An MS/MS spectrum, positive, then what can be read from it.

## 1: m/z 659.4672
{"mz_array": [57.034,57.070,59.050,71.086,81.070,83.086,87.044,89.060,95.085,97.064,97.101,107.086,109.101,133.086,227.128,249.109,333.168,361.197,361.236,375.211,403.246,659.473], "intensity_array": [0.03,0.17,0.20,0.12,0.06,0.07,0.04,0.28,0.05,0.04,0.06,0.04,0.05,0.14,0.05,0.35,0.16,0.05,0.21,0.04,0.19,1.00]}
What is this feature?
Low-mass fragments fit 109.101 C8H13+, 107.086 C8H11+, 97.101 C7H13+, 95.085 C7H11+, 89.060 C4H9O2+, 87.044 C4H7O2+, 83.086 C6H11+, 81.070 C6H9+, 71.086 C5H11+, 59.050 C3H7O+, 57.070 C4H9+, 57.034 C3H5O+. Possible markers: 89.060 (polyethylene glycol unit). No formula scored well. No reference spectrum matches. Observed at 6.9 min.

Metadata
Organism: Homo sapiens
Mass spectrometer: Q Exactive
Preparation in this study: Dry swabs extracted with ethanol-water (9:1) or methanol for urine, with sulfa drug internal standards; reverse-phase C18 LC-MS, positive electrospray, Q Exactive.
Method: C18 positive ESI, Q Exactive
Material: anal region
Extract: ethanol-water (9:1)
Clinical group: healthy
Project: Amerindians UrbanizationGradient
Keywords: feces, urine, skin, urban
